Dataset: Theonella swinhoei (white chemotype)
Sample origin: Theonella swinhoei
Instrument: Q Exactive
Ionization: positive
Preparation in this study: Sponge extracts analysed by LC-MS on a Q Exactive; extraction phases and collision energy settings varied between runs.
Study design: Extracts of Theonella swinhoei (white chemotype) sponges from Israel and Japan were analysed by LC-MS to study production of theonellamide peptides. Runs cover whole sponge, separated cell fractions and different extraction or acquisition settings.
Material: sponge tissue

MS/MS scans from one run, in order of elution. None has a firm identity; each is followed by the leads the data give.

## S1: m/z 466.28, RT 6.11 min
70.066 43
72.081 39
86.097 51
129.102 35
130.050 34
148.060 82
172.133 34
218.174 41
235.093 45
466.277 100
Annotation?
Small ions: 130.050 C5H8NO3+, 86.097 C5H12N+, 72.081 C4H10N+, 70.066 C4H8N+. Formula: undetermined. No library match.

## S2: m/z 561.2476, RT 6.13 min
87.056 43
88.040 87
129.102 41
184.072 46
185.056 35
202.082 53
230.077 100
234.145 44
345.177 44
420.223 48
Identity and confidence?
Small ions: 129.102 C6H13N2O+, 88.040 C3H6NO2+, 87.056 C3H7N2O+. Formula: undetermined. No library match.

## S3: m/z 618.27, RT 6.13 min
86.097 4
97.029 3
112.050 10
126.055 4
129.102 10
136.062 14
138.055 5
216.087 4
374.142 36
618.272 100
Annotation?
Small ions: 138.055 C7H8NO2+, 136.062 C5H6N5+, 129.102 C6H13N2O+, 126.055 C6H8NO2+, 112.050 C4H6N3O+, 97.029 C5H5O2+, 86.097 C5H12N+. Formula: undetermined. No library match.

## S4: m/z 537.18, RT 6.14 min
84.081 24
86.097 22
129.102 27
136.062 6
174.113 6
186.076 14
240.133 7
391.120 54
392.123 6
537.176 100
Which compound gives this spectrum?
Small ions: 174.113 C8H16NO3+, 136.062 C5H6N5+, 129.102 C6H13N2O+, 86.097 C5H12N+, 84.081 C5H10N+. Formula: undetermined. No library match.

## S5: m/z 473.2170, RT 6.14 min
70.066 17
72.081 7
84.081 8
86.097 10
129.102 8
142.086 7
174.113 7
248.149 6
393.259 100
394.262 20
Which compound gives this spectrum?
Small ions: 174.113 C8H16NO3+, 86.097 C5H12N+, 84.081 C5H10N+, 72.081 C4H10N+. Formula: undetermined. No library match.

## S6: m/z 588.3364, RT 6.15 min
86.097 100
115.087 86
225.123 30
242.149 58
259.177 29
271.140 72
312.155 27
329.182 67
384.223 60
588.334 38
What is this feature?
Small ions: 115.087 C5H11N2O+, 86.097 C5H12N+. Formula: undetermined. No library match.

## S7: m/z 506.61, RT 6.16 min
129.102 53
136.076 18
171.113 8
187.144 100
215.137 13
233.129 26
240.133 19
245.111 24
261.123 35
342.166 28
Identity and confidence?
Small ions: 136.076 C8H10NO+, 129.102 C6H13N2O+. Formula: undetermined. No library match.

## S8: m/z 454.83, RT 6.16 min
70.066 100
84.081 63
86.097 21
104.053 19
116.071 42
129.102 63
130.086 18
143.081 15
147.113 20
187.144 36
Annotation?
Small ions: 147.113 C6H15N2O2+, 129.102 C6H13N2O+, 116.071 C5H10NO2+, 86.097 C5H12N+, 84.081 C5H10N+, 70.066 C4H8N+. Formula: undetermined. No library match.

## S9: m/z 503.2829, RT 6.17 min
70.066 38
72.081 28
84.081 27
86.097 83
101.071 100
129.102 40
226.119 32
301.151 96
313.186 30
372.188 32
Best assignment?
Small ions: 129.102 C6H13N2O+, 101.071 C4H9N2O+, 86.097 C5H12N+, 84.081 C5H10N+, 72.081 C4H10N+, 70.066 C4H8N+. Formula: undetermined. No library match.

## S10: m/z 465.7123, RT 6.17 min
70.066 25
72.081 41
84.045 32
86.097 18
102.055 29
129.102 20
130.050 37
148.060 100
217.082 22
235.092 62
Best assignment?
Small ions: 130.050 C5H8NO3+, 129.102 C6H13N2O+, 102.055 C4H8NO2+, 86.097 C5H12N+, 84.045 C4H6NO+, 72.081 C4H10N+, 70.066 C4H8N+. Formula: undetermined. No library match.

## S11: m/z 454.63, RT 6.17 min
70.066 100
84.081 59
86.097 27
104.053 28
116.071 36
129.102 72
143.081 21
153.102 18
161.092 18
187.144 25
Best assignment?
Small ions: 161.092 C6H13N2O3+, 129.102 C6H13N2O+, 116.071 C5H10NO2+, 86.097 C5H12N+, 84.081 C5H10N+, 70.066 C4H8N+. Formula: undetermined. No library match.

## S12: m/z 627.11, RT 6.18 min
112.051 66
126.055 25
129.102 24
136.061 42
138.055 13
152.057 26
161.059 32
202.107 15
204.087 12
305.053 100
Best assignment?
Small ions: 129.102 C6H13N2O+, 126.055 C6H8NO2+, 112.051 C4H6N3O+. Formula: undetermined. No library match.

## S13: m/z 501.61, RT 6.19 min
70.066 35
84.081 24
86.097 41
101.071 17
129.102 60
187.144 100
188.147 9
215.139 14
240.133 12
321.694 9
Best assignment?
Small ions: 129.102 C6H13N2O+, 101.071 C4H9N2O+, 86.097 C5H12N+, 84.081 C5H10N+, 70.066 C4H8N+. Formula: undetermined. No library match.

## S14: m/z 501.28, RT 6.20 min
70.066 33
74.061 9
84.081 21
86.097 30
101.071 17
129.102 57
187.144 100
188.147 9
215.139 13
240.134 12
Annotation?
Small ions: 129.102 C6H13N2O+, 101.071 C4H9N2O+, 86.097 C5H12N+, 84.081 C5H10N+, 74.061 C3H8NO+, 70.066 C4H8N+. Formula: undetermined. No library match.

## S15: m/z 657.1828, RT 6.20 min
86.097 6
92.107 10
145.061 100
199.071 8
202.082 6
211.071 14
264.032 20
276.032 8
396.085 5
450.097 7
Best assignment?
Small ions: 145.061 C5H9N2O3+, 86.097 C5H12N+. Formula: undetermined. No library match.

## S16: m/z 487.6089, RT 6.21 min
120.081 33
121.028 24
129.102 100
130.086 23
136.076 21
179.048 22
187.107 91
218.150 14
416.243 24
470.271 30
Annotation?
Small ions: 136.076 C8H10NO+, 130.086 C6H12NO2+, 129.102 C6H13N2O+, 120.081 C8H10N+. Formula: undetermined. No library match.

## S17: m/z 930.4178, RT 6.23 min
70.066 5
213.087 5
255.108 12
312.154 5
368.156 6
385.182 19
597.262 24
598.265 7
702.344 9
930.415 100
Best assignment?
Small ions: 70.066 C4H8N+. Formula: undetermined. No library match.

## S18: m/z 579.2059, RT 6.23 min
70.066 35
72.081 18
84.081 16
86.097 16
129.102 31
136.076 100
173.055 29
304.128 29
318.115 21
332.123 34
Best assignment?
Small ions: 136.076 C8H10NO+, 129.102 C6H13N2O+, 86.097 C5H12N+, 84.081 C5H10N+, 72.081 C4H10N+, 70.066 C4H8N+. Formula: undetermined. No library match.

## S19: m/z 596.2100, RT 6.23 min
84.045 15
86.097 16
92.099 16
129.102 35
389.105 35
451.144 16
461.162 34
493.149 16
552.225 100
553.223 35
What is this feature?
Small ions: 86.097 C5H12N+, 84.045 C4H6NO+. Formula: undetermined. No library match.

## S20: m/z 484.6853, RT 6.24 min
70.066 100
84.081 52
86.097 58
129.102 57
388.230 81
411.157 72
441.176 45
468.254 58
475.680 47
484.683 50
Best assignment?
Small ions: 129.102 C6H13N2O+, 86.097 C5H12N+, 84.081 C5H10N+, 70.066 C4H8N+. Formula: undetermined. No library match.

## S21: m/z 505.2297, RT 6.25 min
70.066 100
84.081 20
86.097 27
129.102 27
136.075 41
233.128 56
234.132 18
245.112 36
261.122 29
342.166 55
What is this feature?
Small ions: 86.097 C5H12N+, 84.081 C5H10N+, 70.066 C4H8N+. Formula: undetermined. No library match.

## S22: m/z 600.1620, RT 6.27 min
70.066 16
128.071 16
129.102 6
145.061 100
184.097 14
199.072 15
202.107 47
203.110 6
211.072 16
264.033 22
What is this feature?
Small ions: 129.102 C6H13N2O+, 128.071 C6H10NO2+. Formula: undetermined. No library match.

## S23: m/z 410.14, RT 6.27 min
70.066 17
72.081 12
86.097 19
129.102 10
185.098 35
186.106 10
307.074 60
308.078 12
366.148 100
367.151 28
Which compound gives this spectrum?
Small ions: 129.102 C6H13N2O+, 86.097 C5H12N+, 72.081 C4H10N+, 70.066 C4H8N+. Formula: undetermined. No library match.

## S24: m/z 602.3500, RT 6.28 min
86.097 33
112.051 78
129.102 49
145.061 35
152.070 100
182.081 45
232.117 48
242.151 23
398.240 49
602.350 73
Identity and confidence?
Small ions: 145.061 C5H9N2O3+, 129.102 C6H13N2O+, 112.051 C4H6N3O+, 86.097 C5H12N+. Formula: undetermined. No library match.

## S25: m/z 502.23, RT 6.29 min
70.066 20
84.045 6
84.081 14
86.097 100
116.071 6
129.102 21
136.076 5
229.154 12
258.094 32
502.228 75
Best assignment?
Small ions: 136.076 C8H10NO+, 116.071 C5H10NO2+, 86.097 C5H12N+, 84.081 C5H10N+, 84.045 C4H6NO+, 70.066 C4H8N+. Formula: undetermined. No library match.

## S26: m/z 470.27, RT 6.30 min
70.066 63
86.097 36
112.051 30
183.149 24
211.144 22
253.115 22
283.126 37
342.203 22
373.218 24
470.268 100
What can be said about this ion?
Small ions: 112.051 C4H6N3O+, 86.097 C5H12N+, 70.066 C4H8N+. Formula: undetermined. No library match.

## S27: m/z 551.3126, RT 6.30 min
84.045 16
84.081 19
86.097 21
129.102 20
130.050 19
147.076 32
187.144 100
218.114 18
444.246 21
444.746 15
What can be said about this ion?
Small ions: 147.076 C5H11N2O3+, 130.050 C5H8NO3+, 129.102 C6H13N2O+, 86.097 C5H12N+, 84.081 C5H10N+, 84.045 C4H6NO+. Formula: undetermined. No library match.

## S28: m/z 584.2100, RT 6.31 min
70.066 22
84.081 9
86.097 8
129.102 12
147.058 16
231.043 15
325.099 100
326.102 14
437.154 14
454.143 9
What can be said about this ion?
Small ions: 129.102 C6H13N2O+, 86.097 C5H12N+, 84.081 C5H10N+, 70.066 C4H8N+. Formula: undetermined. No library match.

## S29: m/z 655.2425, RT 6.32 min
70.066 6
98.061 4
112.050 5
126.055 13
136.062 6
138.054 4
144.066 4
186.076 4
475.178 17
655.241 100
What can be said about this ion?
Small ions: 144.066 C6H10NO3+, 136.062 C5H6N5+, 126.055 C6H8NO2+, 112.050 C4H6N3O+, 98.061 C5H8NO+, 70.066 C4H8N+. Formula: undetermined. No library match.

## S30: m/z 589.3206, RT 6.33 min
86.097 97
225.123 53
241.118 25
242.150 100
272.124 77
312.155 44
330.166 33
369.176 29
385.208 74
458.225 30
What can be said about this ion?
Small ions: 86.097 C5H12N+. Formula: undetermined. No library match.

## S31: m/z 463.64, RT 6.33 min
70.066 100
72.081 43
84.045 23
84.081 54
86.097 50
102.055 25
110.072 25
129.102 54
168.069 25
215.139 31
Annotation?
Small ions: 129.102 C6H13N2O+, 110.072 C5H8N3+, 102.055 C4H8NO2+, 86.097 C5H12N+, 84.081 C5H10N+, 84.045 C4H6NO+, 72.081 C4H10N+, 70.066 C4H8N+. Formula: undetermined. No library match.

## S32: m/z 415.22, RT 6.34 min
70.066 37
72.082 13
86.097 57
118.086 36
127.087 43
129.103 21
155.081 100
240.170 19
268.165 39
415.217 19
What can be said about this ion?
Small ions: 129.103 C6H13N2O+, 127.087 C6H11N2O+, 118.086 C5H12NO2+, 86.097 C5H12N+, 72.082 C4H10N+, 70.066 C4H8N+. Formula: undetermined. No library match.

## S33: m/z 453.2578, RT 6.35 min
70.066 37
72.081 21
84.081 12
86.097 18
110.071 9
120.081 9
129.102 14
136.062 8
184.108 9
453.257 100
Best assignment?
Small ions: 136.062 C5H6N5+, 120.081 C8H10N+, 110.071 C5H8N3+, 86.097 C5H12N+, 84.081 C5H10N+, 72.081 C4H10N+, 70.066 C4H8N+. Formula: undetermined. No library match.

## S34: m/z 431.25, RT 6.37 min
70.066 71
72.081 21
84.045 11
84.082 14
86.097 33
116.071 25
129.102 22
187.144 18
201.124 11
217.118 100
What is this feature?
Small ions: 129.102 C6H13N2O+, 116.071 C5H10NO2+, 86.097 C5H12N+, 84.045 C4H6NO+, 72.081 C4H10N+, 70.066 C4H8N+. Formula: undetermined. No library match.
